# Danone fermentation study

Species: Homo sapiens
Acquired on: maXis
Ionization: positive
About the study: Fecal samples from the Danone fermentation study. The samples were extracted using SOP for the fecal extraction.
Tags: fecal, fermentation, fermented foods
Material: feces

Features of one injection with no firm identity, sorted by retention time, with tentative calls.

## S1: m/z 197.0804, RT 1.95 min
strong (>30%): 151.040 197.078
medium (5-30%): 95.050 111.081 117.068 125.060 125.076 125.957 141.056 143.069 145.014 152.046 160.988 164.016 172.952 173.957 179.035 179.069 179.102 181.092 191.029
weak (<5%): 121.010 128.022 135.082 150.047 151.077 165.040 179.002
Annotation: Precursor loses H2O to 179.069. By mass alone: 111.081 C7H11O+.

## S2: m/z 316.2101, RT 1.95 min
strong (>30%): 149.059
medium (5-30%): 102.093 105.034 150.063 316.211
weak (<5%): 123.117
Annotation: Tentative composition C16H30NO5+. A better scan would help confirm this.
Annotated peaks: 105.034 C7H5O+ | 123.117 C9H15+ loss of C7H15NO5 | 149.059 C9H9O2+ loss of C7H21NO3 | 316.211 C16H30NO5+ (precursor)

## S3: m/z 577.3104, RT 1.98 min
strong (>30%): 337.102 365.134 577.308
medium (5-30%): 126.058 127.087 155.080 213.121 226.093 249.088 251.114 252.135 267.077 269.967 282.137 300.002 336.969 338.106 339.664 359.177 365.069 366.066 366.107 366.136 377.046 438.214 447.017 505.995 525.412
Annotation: By mass alone: 127.087 C6H11N2O+.

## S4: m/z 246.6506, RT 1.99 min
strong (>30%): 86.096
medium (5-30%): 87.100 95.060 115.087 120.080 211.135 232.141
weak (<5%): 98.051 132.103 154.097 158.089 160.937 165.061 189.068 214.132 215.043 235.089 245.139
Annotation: No annotation.

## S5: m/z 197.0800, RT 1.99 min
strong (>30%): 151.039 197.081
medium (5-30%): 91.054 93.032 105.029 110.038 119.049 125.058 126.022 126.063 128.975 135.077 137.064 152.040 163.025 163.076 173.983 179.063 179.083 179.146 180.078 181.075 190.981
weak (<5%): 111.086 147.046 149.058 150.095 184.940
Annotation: The ion is C10H13O4+. A better scan would help confirm this.

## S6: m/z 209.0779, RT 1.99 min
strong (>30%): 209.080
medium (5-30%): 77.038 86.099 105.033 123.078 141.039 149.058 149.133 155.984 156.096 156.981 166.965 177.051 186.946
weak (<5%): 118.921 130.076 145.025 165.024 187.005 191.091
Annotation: The ion is C9H14NaO4+. A better scan would help confirm this.

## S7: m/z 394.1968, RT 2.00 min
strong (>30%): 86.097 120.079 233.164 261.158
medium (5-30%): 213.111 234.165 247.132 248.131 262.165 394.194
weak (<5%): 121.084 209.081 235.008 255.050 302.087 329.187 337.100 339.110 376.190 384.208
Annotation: Ion C19H28N3O6+, likely [M+H]+ of C19H27N3O6; structure open. A better scan would help confirm this.
Annotated peaks: 86.097 C5H12N+ | 209.081 C11H13O4+ loss of C8H15N3O2 | 213.111 C11H17O4+ loss of C8H11N3O2 | 233.164 C14H21N2O+ loss of C5H7NO5 | 247.132 C15H19O3+ loss of C4H9N3O3 | 261.158 C15H21N2O2+ loss of C4H7NO4 | 394.194 C19H28N3O6+ (precursor)
Chance of each structure for C19H27N3O6 [M+H]+: Leu-Phe-Asp, CC(C)CC(N)C(=O)NC(Cc1ccccc1)C(=O)NC(CC(=O)O)C(=O)O, p=0.14 | Phe-Ile-Asp, CCC(C)C(NC(=O)C(N)Cc1ccccc1)C(=O)NC(CC(=O)O)C(=O)O, p=0.10 | Phe-Leu-Asp, CC(C)CC(NC(=O)C(N)Cc1ccccc1)C(=O)NC(CC(=O)O)C(=O)O, p=0.10 | Ile-Phe-Asp, CCC(C)C(N)C(=O)NC(Cc1ccccc1)C(=O)NC(CC(=O)O)C(=O)O, p=0.03 | Asp-Leu-Phe, CC(C)CC(NC(=O)C(N)CC(=O)O)C(=O)NC(Cc1ccccc1)C(=O)O, p=0.03 | other, p=0.60

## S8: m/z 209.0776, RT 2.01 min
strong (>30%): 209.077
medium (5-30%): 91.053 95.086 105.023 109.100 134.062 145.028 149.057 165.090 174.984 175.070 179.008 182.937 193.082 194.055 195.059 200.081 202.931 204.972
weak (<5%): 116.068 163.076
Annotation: The ion is C9H14NaO4+. A better scan would help confirm this.
